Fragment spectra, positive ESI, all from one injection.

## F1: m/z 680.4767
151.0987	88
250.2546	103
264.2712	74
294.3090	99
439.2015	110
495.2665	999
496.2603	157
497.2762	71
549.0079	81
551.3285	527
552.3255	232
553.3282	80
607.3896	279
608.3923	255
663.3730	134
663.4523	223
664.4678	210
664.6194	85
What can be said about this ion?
Best ion formula, uncertain: C42H67NO4P+. Class: Organic phosphoric acids and derivatives. Estimated probability 0.86. Retention 452 s.
Assigned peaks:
- 439.2015 C26H32O4P+
- 495.2665 C30H40O4P+
- 496.2603 C29H39NO4P+
- 551.3285 C34H48O4P+
- 552.3255 C33H47NO4P+
- 607.3896 C38H56O4P+ loss of C4H11N
- 663.4523 C42H64O4P+ loss of NH3

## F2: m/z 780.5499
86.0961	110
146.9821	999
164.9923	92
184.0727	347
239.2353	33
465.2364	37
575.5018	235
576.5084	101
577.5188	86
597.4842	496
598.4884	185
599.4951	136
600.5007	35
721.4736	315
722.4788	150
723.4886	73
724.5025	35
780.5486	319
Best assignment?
A weak lead: PC 34:2, C42H80NO8P, [M+Na]+. Estimated probability 0.60. Retention 376 s.
Assigned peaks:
- 86.0961 C5H12N+
- 146.9821 C2H5NaO4P+
- 164.9923 C2H7NaO5P+
- 721.4736 C39H71NaO8P+ loss of C3H9N
- 780.5486 precursor

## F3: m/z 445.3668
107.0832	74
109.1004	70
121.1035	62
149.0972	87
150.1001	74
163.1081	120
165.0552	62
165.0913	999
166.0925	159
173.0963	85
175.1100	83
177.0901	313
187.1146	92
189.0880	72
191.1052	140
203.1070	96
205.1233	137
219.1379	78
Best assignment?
The ion is C29H49O3+. A better scan would help confirm this. Estimated probability 0.93. Retention 365 s.
Assigned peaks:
- 109.1004 C8H13+
- 165.0552 C9H9O3+
- 165.0913 C10H13O2+
- 173.0963 C12H13O+
- 177.0901 C11H13O2+
- 203.1070 C13H15O2+
- 219.1379 C14H19O2+

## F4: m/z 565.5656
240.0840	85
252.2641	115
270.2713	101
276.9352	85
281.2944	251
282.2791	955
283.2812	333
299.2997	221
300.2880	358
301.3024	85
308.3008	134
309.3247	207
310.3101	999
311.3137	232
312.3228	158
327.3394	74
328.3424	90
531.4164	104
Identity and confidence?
Likely N-[2-(hexadecanoylamino)ethyl]octadecanamide, CCCCCCCCCCCCCCCCCC(=O)NCCNC(=O)CCCCCCCCCCCCCCC or a close isomer (C36H72N2O2, [M+H]+). Class: Fatty Acyls. A better scan would help confirm this. Estimated probability 0.74. Retention 447 s.
Assigned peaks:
- 281.2944 C18H37N2+
- 282.2791 C18H36NO+
- 300.2880 C18H38NO2+
- 309.3247 C20H41N2+
- 310.3101 C20H40NO+
Structure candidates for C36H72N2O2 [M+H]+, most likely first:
- 0.74 N-[2-(hexadecanoylamino)ethyl]octadecanamide, CCCCCCCCCCCCCCCCCC(=O)NCCNC(=O)CCCCCCCCCCCCCCC
- 0.26 not listed

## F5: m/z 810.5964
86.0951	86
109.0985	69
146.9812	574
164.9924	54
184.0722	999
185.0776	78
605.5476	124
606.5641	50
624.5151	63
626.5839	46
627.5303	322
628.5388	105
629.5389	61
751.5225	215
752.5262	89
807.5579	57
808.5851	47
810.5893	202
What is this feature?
Likely formula C46H84NO8P ([M+H]+, ion C46H85NO8P+). Class: Glycerophospholipids. A better scan would help confirm this. Estimated probability 0.91. Retention 343 s.
Assigned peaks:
- 184.0722 C5H15NO4P+
- 605.5476 C39H73O4+
- 628.5388 C41H72O4+•

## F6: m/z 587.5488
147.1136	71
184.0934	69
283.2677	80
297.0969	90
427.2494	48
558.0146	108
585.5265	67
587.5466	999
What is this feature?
The ion is C36H72N2NaO2+. This ion alone may not settle the call. Retention 445 s.

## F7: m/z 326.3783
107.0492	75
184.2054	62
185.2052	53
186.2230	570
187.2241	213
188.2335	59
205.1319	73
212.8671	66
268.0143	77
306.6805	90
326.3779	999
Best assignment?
The ion is C22H48N+. A better scan would help confirm this. Retention 356 s.

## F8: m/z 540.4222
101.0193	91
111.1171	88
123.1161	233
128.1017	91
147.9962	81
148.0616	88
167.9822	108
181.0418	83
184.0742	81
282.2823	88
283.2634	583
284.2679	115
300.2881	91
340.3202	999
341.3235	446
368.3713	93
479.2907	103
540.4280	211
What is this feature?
Best ion formula, uncertain: C31H58NO6+. A better scan would help confirm this. Estimated probability 0.75. Retention 317 s.
Assigned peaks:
- 111.1171 C8H15+
- 123.1161 C9H15+
- 283.2634 C18H35O2+
- 300.2881 C18H38NO2+
- 340.3202 C21H42NO2+
- 540.4280 precursor

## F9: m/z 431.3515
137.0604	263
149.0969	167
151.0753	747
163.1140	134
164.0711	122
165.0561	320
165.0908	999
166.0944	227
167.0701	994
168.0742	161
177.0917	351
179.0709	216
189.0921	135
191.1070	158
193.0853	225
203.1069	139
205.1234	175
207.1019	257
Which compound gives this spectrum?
Best ion formula, uncertain: C28H47O3+. Estimated probability 0.72. Retention 460 s.
Assigned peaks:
- 137.0604 C8H9O2+
- 149.0969 C10H13O+
- 151.0753 C9H11O2+
- 165.0908 C10H13O2+
- 167.0701 C9H11O3+
- 177.0917 C11H13O2+
- 179.0709 C10H11O3+
- 191.1070 C12H15O2+
- 193.0853 C11H13O3+
- 203.1069 C13H15O2+
- 207.1019 C12H15O3+
Structure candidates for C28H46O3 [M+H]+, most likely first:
- 0.11 CC1=C(C)C2=C(CCC(C)(CCCC(C)CCCC(C)CCCC(C)C)O2)C(=O)C1=O
- 0.06 CC(=CCC1=C(O)C(C)=C(C)C(=O)C1=O)CCCC(C)CCCC(C)CCCC(C)C
- 0.05 Cc1c(O)cc2c(c1C)OC(C)(CCCC(C)CCCC(C)CCCC(C)C)CC2=O
- 0.03 Cc1c(O)cc2c(c1C=O)OC(C)(CCCC(C)CCCC(C)CCCC(C)C)CC2
- 0.75 not listed

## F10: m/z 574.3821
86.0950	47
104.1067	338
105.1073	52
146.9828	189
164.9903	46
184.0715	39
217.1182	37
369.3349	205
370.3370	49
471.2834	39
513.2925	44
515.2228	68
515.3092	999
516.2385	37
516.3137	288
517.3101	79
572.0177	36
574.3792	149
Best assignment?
A weak lead: LPC 20:0, C28H58NO7P, [M+Na]+. A better scan would help confirm this. Estimated probability 0.55. Retention 273 s.
Assigned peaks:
- 104.1067 C5H14NO+
- 369.3349 C23H45O3+
- 515.3092 C25H49NaO7P+ loss of C3H9N
- 574.3792 precursor

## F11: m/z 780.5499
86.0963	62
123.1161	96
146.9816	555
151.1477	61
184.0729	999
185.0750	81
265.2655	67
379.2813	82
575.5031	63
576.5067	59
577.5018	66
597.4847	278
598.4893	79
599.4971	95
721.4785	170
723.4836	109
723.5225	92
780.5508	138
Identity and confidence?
Best ion formula, uncertain: C42H80NNaO8P+. Estimated probability 0.62. Retention 345 s.
Assigned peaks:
- 86.0963 C5H12N+
- 123.1161 C9H15+
- 146.9816 C2H5NaO4P+
- 151.1477 C11H19+
- 379.2813 C21H40NaO4+
- 721.4785 C39H71NaO8P+ loss of C3H9N
- 723.4836 C38H71NNaO8P+•
- 780.5508 precursor

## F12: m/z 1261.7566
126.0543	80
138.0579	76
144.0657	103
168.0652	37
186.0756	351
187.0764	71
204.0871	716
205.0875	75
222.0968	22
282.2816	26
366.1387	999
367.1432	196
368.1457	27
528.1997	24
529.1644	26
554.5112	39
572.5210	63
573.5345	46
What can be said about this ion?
Best ion formula, uncertain: C60H113N2O25+. This ion alone may not settle the call. Estimated probability 0.54. Retention 364 s.
Assigned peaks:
- 126.0543 C6H8NO2+
- 144.0657 C6H10NO3+
- 186.0756 C8H12NO4+
- 204.0871 C8H14NO5+
- 366.1387 C14H24NO10+

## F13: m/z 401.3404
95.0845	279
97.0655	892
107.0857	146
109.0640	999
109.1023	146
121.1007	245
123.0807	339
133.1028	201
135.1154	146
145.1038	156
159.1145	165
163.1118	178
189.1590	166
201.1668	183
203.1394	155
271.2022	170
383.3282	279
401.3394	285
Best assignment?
The ion is C27H45O2+. A better scan would help confirm this. Retention 344 s.

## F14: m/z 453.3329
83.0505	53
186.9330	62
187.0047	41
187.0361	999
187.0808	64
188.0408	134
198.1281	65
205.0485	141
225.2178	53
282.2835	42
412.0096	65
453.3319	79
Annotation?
Best ion formula, uncertain: C28H46NaO3+. This ion alone may not settle the call. Estimated probability 0.50. Retention 429 s.
Assigned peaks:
- 187.0361 C9H8NaO3+
- 453.3319 precursor

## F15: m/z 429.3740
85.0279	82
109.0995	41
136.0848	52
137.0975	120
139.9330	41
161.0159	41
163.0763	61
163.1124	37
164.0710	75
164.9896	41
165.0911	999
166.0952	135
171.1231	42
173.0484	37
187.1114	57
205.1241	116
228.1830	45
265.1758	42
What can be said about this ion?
The ion is C29H49O2+. A better scan would help confirm this. Estimated probability 0.96. Retention 276 s.
Assigned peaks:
- 85.0279 C4H5O2+
- 165.0911 C10H13O2+
- 187.1114 C13H15O+

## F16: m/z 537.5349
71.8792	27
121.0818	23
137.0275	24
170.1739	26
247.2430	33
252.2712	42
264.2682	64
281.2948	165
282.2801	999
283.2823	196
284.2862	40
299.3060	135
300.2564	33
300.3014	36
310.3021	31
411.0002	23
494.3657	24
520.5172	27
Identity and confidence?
Tentatively N-[2-(hexadecanoylamino)ethyl]hexadecanamide, CCCCCCCCCCCCCCCC(=O)NCCNC(=O)CCCCCCCCCCCCCCC or a related isomer (C34H68N2O2, [M+H]+). Class: Fatty Acyls. Estimated probability 0.66. Retention 449 s.
Assigned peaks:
- 264.2682 C18H34N+
- 281.2948 C18H37N2+
- 282.2801 C18H36NO+
- 299.3060 C18H39N2O+
Structure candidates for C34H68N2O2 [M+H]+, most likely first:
- 0.66 N-[2-(hexadecanoylamino)ethyl]hexadecanamide, CCCCCCCCCCCCCCCC(=O)NCCNC(=O)CCCCCCCCCCCCCCC
- 0.34 not listed

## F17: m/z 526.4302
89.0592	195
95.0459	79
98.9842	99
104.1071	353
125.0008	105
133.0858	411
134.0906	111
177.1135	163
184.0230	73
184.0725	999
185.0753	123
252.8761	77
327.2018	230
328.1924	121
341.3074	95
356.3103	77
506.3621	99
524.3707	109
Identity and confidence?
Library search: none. No confident formula. By mass alone: 133.0858 C6H13O3+, 104.1071 C5H14NO+, 89.0592 C4H9O2+. Retention 297 s.

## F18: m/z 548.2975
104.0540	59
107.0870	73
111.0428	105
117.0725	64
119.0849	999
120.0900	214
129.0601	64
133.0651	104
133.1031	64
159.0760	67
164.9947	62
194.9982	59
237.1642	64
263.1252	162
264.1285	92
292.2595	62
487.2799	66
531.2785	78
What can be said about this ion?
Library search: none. No confident formula. By mass alone: 159.0760 C6H11N2O3+, 119.0849 C9H11+. Retention 350 s.

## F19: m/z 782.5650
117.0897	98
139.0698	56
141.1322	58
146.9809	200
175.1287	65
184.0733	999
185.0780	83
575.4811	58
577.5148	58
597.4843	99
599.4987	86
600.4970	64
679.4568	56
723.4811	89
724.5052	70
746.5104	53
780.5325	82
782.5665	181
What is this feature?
Best ion formula, uncertain: C44H81NO8P+. Class: Glycerophospholipids. Estimated probability 0.70. Retention 434 s.
Assigned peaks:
- 184.0733 C5H15NO4P+
- 575.4811 C33H68O5P+
- 600.4970 C38H66NO4+
- 782.5665 precursor

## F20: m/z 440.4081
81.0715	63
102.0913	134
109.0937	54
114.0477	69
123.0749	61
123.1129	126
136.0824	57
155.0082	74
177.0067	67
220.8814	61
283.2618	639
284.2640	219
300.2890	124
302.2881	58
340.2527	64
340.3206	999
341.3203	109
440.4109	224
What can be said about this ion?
Best ion formula, uncertain: C27H54NO3+. A better scan would help confirm this. Estimated probability 0.88. Retention 307 s.
Assigned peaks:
- 283.2618 C18H35O2+
- 300.2890 C18H38NO2+
- 340.3206 C21H42NO2+
- 341.3203 C25H41+ loss of C2H13NO3
- 440.4109 precursor

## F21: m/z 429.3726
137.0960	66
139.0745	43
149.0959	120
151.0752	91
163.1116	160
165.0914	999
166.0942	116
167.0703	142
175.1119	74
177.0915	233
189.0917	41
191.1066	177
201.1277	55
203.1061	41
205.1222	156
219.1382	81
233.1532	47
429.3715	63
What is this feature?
Best ion formula, uncertain: C29H49O2+. Estimated probability 0.58. Retention 466 s.
Assigned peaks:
- 137.0960 C9H13O+
- 139.0745 C8H11O2+
- 149.0959 C10H13O+
- 151.0752 C9H11O2+
- 163.1116 C11H15O+
- 165.0914 C10H13O2+
- 175.1119 C12H15O+
- 177.0915 C11H13O2+
- 189.0917 C12H13O2+
- 191.1066 C12H15O2+
- 201.1277 C14H17O+
- 203.1061 C13H15O2+
- 205.1222 C13H17O2+
- 219.1382 C14H19O2+
- 233.1532 C15H21O2+
- 429.3715 precursor
Structure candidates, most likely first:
- 0.30 Cc1c(C)c2c(c(C)c1O)C=CC(C)(CCCC(C)CCCC(C)CCCC(C)C)O2 as [M+H]+
- 0.07 Tocopherylquinone, CC1=C(C)C(=O)C(CCC(C)(O)CCCC(C)CCCC(C)CCCC(C)C)=C(C)C1=O as [M+H-H2O]+
- 0.63 not listed

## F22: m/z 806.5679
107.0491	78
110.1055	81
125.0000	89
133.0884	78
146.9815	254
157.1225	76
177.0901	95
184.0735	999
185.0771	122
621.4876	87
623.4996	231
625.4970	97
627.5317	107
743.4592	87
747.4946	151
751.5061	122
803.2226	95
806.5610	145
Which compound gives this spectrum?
Likely formula C46H80NO8P ([M+H]+, ion C46H81NO8P+). Class: Glycerophospholipids. Estimated probability 0.91. Retention 419 s.
Assigned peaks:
- 107.0491 C7H7O+
- 125.0000 C2H6O4P+
- 157.1225 C9H17O2+
- 177.0901 C11H13O2+
- 184.0735 C5H15NO4P+
- 623.4996 C34H72O7P+
- 627.5317 C41H71O4+
- 747.4946 C43H72O8P+ loss of C3H9N
- 806.5610 precursor

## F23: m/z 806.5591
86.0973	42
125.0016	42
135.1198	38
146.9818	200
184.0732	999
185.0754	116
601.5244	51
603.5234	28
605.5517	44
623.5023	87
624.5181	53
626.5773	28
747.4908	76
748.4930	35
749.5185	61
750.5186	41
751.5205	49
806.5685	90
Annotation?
A weak lead: PC 38:7, C46H78NO8P, [M+H]+. The selected precursor is its M+2 isotope peak. Estimated probability 0.63. Retention 399 s.

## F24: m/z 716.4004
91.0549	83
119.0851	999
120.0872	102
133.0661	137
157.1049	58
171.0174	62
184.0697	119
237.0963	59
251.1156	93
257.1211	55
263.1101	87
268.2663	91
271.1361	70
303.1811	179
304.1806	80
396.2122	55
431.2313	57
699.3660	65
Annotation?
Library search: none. No confident formula. By mass alone: 119.0851 C9H11+, 91.0549 C7H7+. Retention 412 s.

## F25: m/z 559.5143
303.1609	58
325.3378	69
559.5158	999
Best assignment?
Best ion formula, uncertain: C34H68N2NaO2+. This ion alone may not settle the call. Retention 446 s.

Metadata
Organism or sample type: Mus musculus
Instrument: impact
Material: feces
Genotype: ApoE knockout
Project: ApoE-Knockout Mice Hypoxia Antibiotics
Repository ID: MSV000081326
